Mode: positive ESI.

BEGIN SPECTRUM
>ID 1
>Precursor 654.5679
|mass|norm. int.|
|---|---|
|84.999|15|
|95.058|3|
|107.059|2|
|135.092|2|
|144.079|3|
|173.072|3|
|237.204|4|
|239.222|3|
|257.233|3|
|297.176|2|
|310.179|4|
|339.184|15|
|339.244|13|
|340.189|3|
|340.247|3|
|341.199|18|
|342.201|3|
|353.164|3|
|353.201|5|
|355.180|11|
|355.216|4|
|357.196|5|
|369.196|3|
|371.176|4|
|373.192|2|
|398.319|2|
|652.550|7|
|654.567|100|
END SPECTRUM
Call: Small ions: 135.092 C8H11N2+. Retention 8.3 min.

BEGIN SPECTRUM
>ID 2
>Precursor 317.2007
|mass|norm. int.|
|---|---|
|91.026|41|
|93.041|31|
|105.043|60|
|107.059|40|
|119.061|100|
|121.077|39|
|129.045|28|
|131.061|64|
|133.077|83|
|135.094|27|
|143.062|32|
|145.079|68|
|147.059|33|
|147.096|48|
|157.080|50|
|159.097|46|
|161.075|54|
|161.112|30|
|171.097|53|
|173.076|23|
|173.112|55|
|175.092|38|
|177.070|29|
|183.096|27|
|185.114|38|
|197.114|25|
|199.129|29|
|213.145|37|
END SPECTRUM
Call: Small ions: 129.045 C8H5N2+, 119.061 C7H7N2+. Retention 8.3 min.

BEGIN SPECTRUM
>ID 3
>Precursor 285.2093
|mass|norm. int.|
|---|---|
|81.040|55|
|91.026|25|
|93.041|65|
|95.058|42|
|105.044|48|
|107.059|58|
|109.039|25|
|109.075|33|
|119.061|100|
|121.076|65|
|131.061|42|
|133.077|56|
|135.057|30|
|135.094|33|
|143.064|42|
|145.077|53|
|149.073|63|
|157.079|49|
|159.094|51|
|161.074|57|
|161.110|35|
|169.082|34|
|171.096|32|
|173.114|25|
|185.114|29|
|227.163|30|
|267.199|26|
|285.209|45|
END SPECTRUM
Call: Losses from the precursor: H2O to 267.199. Small ions: 119.061 C7H7N2+. Retention 8.3 min.

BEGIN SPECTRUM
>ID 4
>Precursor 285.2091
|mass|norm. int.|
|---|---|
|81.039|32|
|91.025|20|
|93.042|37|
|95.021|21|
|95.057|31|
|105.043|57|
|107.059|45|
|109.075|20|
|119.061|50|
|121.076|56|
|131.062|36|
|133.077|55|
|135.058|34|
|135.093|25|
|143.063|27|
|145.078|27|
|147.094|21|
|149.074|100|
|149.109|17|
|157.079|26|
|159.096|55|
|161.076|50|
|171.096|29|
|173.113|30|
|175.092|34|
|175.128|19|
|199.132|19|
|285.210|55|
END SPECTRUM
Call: Small ions: 119.061 C7H7N2+. Retention 8.3 min.

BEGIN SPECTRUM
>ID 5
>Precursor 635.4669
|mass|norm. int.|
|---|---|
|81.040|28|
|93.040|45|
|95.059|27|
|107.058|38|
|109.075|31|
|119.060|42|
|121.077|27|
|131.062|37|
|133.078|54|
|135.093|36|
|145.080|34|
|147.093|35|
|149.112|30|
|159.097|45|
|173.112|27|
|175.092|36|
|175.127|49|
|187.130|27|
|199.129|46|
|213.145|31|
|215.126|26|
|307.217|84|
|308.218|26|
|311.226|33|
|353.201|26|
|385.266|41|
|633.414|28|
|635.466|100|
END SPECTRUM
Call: Small ions: 119.060 C7H7N2+. Retention 8.3 min.

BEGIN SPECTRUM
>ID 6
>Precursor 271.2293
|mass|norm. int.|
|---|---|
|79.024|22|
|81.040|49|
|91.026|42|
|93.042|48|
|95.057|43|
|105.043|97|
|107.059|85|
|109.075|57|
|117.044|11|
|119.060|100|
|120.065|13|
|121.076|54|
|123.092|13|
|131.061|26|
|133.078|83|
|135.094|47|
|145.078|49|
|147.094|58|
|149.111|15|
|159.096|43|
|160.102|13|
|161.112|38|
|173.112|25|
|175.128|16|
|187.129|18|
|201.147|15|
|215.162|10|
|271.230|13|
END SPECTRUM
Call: No annotation. Retention 8.3 min.

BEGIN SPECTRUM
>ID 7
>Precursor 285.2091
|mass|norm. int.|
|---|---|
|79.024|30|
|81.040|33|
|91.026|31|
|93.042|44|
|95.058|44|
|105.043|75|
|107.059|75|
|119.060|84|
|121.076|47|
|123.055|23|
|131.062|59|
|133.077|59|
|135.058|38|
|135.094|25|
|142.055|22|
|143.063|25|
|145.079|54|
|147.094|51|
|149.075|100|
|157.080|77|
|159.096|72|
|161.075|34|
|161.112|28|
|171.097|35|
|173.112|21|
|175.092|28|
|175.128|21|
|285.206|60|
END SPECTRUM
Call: Small ions: 119.060 C7H7N2+. Retention 8.3 min.

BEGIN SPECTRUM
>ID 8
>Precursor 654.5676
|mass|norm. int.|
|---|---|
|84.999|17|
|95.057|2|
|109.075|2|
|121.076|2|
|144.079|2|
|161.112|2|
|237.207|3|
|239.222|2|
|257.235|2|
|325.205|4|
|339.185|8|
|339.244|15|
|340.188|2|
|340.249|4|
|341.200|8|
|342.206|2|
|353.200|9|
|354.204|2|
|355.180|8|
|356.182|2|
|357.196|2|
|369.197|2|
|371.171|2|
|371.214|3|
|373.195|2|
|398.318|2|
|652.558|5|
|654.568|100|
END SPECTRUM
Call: Unassigned. Retention 8.3 min.

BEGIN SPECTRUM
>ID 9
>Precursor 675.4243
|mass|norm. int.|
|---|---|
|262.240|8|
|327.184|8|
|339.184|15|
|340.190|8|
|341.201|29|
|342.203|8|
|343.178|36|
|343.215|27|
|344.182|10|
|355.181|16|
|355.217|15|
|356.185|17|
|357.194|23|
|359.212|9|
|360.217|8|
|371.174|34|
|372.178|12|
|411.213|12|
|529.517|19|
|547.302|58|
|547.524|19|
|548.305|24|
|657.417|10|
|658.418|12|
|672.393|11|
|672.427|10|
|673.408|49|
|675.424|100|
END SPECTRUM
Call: No confident match or formula. Retention 8.3 min.

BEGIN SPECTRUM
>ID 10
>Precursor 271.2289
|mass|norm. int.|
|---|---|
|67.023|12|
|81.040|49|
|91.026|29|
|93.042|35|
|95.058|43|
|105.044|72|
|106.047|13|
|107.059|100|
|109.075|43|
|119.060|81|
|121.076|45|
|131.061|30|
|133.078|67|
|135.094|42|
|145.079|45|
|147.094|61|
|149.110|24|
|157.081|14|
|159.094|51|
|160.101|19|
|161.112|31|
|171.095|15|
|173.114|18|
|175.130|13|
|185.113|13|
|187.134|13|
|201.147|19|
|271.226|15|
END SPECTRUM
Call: Unassigned. Retention 8.4 min.

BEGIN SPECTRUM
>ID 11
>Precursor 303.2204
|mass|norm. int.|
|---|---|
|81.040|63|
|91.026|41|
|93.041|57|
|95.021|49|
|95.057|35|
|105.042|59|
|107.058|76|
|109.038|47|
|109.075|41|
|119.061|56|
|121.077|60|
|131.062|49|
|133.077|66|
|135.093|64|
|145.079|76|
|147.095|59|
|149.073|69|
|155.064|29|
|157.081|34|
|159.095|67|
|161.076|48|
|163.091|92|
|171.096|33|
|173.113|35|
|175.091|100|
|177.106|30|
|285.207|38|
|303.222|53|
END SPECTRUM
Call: Not annotated. Retention 8.4 min.

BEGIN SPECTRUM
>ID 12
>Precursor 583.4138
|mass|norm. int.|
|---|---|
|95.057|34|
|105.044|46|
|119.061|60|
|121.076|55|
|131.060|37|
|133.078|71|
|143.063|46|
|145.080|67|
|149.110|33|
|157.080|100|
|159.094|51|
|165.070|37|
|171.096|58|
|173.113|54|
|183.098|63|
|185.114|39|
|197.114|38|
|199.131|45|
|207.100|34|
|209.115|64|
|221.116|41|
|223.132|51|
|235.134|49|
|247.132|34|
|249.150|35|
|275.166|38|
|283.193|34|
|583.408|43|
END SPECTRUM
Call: Small ions: 119.061 C7H7N2+, 105.044 C6H5N2+. Retention 8.4 min.

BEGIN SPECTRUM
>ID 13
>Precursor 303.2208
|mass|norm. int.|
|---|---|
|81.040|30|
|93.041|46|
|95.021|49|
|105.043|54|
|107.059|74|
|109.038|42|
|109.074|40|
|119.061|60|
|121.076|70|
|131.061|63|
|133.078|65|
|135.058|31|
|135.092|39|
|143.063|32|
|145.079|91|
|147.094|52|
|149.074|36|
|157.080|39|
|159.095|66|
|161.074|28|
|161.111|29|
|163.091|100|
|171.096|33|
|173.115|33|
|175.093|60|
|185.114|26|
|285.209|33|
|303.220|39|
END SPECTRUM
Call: Losses from the precursor: H2O to 285.209. Retention 8.4 min.

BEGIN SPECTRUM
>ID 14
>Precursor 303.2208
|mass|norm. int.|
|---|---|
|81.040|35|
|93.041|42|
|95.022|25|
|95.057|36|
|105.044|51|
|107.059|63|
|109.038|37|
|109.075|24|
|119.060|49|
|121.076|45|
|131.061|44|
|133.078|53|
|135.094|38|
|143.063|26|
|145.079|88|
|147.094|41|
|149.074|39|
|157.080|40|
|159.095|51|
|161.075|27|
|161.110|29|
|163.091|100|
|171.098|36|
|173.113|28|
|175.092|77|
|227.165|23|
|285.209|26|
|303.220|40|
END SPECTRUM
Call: Losses from the precursor: H2O to 285.209. Retention 8.5 min.

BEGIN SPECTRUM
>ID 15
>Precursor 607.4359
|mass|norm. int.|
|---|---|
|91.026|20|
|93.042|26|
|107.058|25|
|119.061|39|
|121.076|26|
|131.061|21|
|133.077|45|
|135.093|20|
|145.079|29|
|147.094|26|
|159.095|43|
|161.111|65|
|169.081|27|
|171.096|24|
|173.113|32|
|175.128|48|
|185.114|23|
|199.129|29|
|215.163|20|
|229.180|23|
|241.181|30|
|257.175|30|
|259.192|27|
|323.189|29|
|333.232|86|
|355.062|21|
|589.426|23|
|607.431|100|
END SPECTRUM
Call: Small ions: 119.061 C7H7N2+. Retention 8.5 min.

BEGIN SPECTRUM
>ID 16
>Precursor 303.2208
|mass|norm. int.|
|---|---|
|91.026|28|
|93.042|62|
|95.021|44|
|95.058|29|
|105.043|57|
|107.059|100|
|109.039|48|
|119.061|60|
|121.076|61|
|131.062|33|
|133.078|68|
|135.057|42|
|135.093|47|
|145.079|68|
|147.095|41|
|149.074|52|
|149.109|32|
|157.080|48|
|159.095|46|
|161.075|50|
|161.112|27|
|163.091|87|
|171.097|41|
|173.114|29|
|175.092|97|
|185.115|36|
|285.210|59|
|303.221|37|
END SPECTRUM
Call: Losses from the precursor: H2O to 285.210. Retention 8.6 min.

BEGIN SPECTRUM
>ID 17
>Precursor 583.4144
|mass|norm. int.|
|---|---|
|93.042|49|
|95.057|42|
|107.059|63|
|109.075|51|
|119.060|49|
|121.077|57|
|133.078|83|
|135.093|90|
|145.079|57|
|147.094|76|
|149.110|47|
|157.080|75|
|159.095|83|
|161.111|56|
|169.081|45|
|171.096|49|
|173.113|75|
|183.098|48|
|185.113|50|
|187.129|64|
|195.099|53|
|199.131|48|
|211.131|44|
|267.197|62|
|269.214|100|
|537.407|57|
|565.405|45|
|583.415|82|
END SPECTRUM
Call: Losses from the precursor: CH2O2 to 537.407. Small ions: 119.060 C7H7N2+. Retention 8.6 min.

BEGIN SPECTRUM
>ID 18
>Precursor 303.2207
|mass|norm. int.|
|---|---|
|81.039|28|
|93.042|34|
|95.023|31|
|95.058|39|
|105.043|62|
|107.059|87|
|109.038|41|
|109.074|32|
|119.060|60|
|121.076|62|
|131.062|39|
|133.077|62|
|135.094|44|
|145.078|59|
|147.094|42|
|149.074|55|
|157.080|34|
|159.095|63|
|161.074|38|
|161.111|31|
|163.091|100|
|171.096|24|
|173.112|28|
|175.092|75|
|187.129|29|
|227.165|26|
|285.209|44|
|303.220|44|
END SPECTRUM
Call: Losses from the precursor: H2O to 285.209. Retention 8.6 min.

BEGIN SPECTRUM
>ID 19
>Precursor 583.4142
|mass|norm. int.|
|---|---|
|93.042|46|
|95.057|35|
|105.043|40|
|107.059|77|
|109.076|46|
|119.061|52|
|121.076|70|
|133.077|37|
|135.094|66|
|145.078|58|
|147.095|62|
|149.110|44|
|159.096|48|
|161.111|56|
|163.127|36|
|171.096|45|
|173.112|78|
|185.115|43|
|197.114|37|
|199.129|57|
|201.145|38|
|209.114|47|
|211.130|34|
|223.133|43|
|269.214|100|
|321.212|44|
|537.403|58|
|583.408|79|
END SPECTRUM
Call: Small ions: 119.061 C7H7N2+, 109.076 C6H9N2+. Retention 8.6 min.

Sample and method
Sample origin: Sarcophyton glaucum
Acquired on: maXis
Setting: Turtle Cove
Method: C18 reverse phase, ESI positive, maXis
Strain: S. glaucum clade D
Latitude and longitude as deposited: 7.08 N, 134.26 E
Material: soft coral crude extract
Extract: dichloromethane-methanol (1:1)
Project: Sarcophyton coral samples from Palau
Tags: Sarcophyton, cembrane, cembranoid, terpene, diterpene, Palau
